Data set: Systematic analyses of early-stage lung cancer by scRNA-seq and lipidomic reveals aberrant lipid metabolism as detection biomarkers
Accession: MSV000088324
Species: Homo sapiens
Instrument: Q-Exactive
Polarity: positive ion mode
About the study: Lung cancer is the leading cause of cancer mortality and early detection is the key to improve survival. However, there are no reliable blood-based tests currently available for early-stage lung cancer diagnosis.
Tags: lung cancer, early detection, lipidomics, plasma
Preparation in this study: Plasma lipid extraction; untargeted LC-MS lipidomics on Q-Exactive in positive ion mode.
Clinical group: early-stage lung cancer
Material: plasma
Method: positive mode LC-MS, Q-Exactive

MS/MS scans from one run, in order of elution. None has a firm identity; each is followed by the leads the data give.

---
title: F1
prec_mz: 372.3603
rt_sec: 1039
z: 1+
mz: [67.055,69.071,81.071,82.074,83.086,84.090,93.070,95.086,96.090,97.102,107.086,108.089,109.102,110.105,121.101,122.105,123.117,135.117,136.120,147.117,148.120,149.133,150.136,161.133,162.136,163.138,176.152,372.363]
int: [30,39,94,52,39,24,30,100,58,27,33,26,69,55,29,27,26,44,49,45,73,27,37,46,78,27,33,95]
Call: Small ions: 109.102 C8H13+, 107.086 C8H11+, 97.102 C7H13+, 95.086 C7H11+, 93.070 C7H9+, 83.086 C6H11+, 81.071 C6H9+, 69.071 C5H9+, 67.055 C5H7+. No confident formula. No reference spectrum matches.

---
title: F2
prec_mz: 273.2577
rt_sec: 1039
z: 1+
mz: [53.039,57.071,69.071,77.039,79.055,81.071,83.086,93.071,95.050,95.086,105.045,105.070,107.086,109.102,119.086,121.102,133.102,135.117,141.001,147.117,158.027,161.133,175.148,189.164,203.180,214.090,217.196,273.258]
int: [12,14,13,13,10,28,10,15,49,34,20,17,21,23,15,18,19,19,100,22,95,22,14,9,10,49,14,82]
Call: Tentative composition C20H33+.
Annotated peaks: 53.039 = C4H5+; 57.071 = C4H9+; 69.071 = C5H9+; 77.039 = C6H5+; 79.055 = C6H7+; 81.071 = C6H9+; 83.086 = C6H11+; 93.071 = C7H9+; 95.086 = C7H11+; 105.070 = C8H9+; 107.086 = C8H11+; 109.102 = C8H13+; 119.086 = C9H11+; 121.102 = C9H13+; 133.102 = C10H13+; 135.117 = C10H15+; 147.117 = C11H15+; 161.133 = C12H17+; 175.148 = C13H19+; 189.164 = C14H21+; 203.180 = C15H23+; 217.196 = C16H25+; 273.258 = precursor

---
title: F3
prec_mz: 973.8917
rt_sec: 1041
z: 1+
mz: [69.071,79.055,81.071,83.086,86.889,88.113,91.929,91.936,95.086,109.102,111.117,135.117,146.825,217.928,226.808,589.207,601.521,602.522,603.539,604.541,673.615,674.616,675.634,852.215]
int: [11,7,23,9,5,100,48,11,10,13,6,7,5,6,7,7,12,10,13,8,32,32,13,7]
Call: Tentative composition C62H118NO6+. What was isolated is the M+1 isotope of that ion.

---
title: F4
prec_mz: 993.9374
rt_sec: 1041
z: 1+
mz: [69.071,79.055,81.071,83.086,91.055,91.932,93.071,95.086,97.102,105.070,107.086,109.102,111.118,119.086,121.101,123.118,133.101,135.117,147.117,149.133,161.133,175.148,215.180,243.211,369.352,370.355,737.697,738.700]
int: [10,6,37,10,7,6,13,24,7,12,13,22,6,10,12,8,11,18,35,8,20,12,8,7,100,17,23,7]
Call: Small ions: 123.118 C9H15+, 111.118 C8H15+, 109.102 C8H13+, 107.086 C8H11+, 105.070 C8H9+, 97.102 C7H13+, 95.086 C7H11+, 93.071 C7H9+, 91.055 C7H7+, 83.086 C6H11+, 81.071 C6H9+, 79.055 C6H7+, 69.071 C5H9+. No confident formula. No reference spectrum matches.

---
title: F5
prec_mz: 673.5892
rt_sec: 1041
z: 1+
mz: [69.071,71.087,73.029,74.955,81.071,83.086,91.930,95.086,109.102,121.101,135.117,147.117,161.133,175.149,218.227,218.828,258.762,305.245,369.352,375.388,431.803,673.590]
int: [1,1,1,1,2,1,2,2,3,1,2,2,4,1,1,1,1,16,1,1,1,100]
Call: Likely formula C45H78O2 ([M+Na]+, ion C45H78NaO2+).
Annotated peaks: 69.071 = C5H9+; 71.087 = C5H11+; 73.029 = C3H5O2+; 81.071 = C6H9+; 83.086 = C6H11+; 95.086 = C7H11+; 109.102 = C8H13+; 135.117 = C10H15+; 147.117 = C11H15+; 161.133 = C12H17+; 175.149 = C13H19+; 305.245 = C18H34NaO2+; 673.590 = precursor

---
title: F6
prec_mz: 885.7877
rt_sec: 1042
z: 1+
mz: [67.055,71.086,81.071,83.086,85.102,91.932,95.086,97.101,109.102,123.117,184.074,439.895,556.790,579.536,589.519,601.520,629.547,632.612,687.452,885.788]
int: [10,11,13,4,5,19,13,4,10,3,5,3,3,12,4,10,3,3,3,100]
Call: Composition C55H106NaO6+; not identified further.
Annotated peaks: 67.055 = C5H7+; 71.086 = C5H11+; 81.071 = C6H9+; 83.086 = C6H11+; 85.102 = C6H13+; 95.086 = C7H11+; 97.101 = C7H13+; 109.102 = C8H13+; 123.117 = C9H15+; 601.520 = C37H70NaO4+; 629.547 = C39H74NaO4+; 885.788 = precursor

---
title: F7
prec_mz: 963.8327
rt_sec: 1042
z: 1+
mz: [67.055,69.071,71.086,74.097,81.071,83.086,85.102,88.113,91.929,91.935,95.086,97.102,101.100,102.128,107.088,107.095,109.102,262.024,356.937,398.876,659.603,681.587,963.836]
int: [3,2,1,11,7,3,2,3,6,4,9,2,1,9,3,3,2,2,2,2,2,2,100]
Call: Tentative composition C61H112NaO6+.

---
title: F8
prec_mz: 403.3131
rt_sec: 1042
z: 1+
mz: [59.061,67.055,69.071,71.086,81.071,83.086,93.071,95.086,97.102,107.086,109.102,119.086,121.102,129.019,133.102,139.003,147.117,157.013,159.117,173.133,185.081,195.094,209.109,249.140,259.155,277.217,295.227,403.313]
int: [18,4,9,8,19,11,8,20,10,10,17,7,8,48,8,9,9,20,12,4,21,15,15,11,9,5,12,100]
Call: Small ions: 133.102 C10H13+, 121.102 C9H13+, 119.086 C9H11+, 109.102 C8H13+, 107.086 C8H11+, 97.102 C7H13+, 95.086 C7H11+, 93.071 C7H9+, 83.086 C6H11+, 81.071 C6H9+, 71.086 C5H11+, 69.071 C5H9+, 67.055 C5H7+, 59.061 C2H7N2+. No confident formula. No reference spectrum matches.

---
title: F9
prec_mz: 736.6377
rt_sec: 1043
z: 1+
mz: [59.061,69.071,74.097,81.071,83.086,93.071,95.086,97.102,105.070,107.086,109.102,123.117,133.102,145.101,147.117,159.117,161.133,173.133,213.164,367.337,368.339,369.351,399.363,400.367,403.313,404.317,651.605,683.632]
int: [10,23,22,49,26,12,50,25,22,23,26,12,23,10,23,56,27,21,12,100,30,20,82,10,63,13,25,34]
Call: Small ions: 109.102 C8H13+, 107.086 C8H11+, 105.070 C8H9+, 97.102 C7H13+, 95.086 C7H11+, 93.071 C7H9+, 83.086 C6H11+, 81.071 C6H9+, 74.097 C4H12N+, 69.071 C5H9+, 59.061 C2H7N2+. No confident formula. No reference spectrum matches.

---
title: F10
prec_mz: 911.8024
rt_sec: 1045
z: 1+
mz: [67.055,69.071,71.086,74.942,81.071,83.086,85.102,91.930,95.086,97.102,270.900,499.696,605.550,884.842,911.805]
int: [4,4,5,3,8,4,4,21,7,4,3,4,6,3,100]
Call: Composition C57H108NaO6+; not identified further.
Annotated peaks: 67.055 = C5H7+; 69.071 = C5H9+; 71.086 = C5H11+; 81.071 = C6H9+; 83.086 = C6H11+; 85.102 = C6H13+; 95.086 = C7H11+; 97.102 = C7H13+; 911.805 = precursor

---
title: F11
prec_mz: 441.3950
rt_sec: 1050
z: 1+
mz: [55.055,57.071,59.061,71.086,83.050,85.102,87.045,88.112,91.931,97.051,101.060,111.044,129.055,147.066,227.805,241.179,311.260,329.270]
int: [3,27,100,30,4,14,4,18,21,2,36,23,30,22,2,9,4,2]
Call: Likely formula C27H52O4 ([M+H]+, ion C27H53O4+).
Structure candidates for C27H52O4 [M+H]+, most likely first: CCCCCCCCCCCCCOC(=O)CCCCC(=O)OCCCCCCCC (in silico): 0.14; none of these: 0.86
Annotated peaks: 57.071 = C4H9+; 71.086 = C5H11+; 83.050 = C5H7O+; 85.102 = C6H13+; 101.060 = C5H9O2+; 111.044 = C6H7O2+; 129.055 = C6H9O3+; 147.066 = C6H11O4+; 241.179 = C14H25O3+

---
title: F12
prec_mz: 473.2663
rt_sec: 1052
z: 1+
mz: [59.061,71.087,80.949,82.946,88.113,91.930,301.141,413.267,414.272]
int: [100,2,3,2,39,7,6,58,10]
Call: Small ions: 88.113 C5H14N+, 59.061 C2H7N2+. No confident formula. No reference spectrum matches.

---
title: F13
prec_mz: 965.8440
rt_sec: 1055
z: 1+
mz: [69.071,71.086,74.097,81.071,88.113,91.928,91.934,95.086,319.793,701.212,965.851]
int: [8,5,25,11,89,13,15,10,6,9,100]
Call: Composition C61H114NaO6+; not identified further. Another ion of the same compound would help confirm this. Some main peaks are unassigned, so the spectrum may be mixed.

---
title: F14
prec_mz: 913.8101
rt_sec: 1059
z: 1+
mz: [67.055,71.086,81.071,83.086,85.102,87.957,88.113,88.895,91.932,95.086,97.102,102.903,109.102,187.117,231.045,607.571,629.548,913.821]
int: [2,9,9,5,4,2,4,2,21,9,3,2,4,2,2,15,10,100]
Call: Composition C57H110NaO6+; not identified further. Another ion of the same compound would help confirm this.
Annotated peaks: 67.055 = C5H7+; 71.086 = C5H11+; 81.071 = C6H9+; 83.086 = C6H11+; 85.102 = C6H13+; 95.086 = C7H11+; 97.102 = C7H13+; 109.102 = C8H13+; 629.548 = C39H74NaO4+; 913.821 = precursor

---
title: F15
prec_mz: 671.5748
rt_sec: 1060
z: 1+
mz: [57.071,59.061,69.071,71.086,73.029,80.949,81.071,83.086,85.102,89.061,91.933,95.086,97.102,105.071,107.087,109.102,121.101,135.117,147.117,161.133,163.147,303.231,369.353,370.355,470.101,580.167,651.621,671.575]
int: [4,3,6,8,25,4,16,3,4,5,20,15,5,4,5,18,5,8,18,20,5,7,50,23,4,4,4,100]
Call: Tentative composition C45H76NaO2+.
Annotated peaks: 57.071 = C4H9+; 69.071 = C5H9+; 71.086 = C5H11+; 73.029 = C3H5O2+; 81.071 = C6H9+; 83.086 = C6H11+; 85.102 = C6H13+; 95.086 = C7H11+; 97.102 = C7H13+; 105.071 = C8H9+; 107.087 = C8H11+; 109.102 = C8H13+; 121.101 = C9H13+; 135.117 = C10H15+; 147.117 = C11H15+; 161.133 = C12H17+; 671.575 = precursor

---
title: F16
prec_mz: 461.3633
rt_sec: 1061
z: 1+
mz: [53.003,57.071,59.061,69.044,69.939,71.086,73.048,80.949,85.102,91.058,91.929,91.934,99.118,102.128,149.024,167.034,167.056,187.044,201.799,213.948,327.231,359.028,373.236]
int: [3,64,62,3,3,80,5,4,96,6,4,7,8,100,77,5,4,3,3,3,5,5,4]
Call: Likely formula C29H48O4 ([M+H]+, ion C29H49O4+).
Annotated peaks: 57.071 = C4H9+; 71.086 = C5H11+; 85.102 = C6H13+; 99.118 = C7H15+; 149.024 = C8H5O3+; 167.034 = C8H7O4+

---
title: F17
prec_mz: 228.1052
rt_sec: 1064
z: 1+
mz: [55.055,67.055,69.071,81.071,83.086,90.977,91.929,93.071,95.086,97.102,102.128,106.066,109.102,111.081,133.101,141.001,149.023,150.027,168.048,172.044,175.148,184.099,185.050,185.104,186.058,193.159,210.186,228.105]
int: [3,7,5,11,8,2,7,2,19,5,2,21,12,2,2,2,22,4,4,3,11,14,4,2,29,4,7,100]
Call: Tentative composition C11H18NO2S+. The call may need more than this one scan.
Annotated peaks: 55.055 = C4H7+; 67.055 = C5H7+; 69.071 = C5H9+; 81.071 = C6H9+; 83.086 = C6H11+; 93.071 = C7H9+; 95.086 = C7H11+; 97.102 = C7H13+; 106.066 = C7H8N+; 109.102 = C8H13+; 111.081 = C7H11O+; 133.101 = C10H13+; 141.001 = C6H5O2S+; 168.048 = C8H10NOS+; 172.044 = C7H10NO2S+; 186.058 = C8H12NO2S+; 228.105 = precursor

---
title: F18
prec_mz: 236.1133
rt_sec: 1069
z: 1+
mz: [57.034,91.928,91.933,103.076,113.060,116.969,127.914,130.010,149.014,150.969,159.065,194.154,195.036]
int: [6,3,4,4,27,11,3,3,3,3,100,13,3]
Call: Tentatively triacetin, CC(=O)OCC(COC(C)=O)OC(C)=O (C9H14O6, [M+NH4]+).
Structure candidates for C9H14O6 [M+NH4]+, most likely first: triacetin, CC(=O)OCC(COC(C)=O)OC(C)=O: 0.53; 1,1-diacetyloxypropan-2-yl acetate, CC(=O)OC(C)C(OC(C)=O)OC(C)=O: 0.04; none of these: 0.43
Annotated peaks: 57.034 = C3H5O+; 113.060 = C6H9O2+; 159.065 = C7H11O4+

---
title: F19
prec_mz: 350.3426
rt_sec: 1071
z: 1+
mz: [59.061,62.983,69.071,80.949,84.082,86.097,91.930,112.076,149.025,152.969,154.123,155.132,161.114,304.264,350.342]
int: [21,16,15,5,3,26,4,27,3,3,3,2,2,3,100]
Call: Likely formula C23H43NO ([M+H]+, ion C23H44NO+).
Annotated peaks: 69.071 = C5H9+; 84.082 = C5H10N+; 86.097 = C5H12N+; 112.076 = C6H10NO+; 154.123 = C9H16NO+; 350.342 = precursor
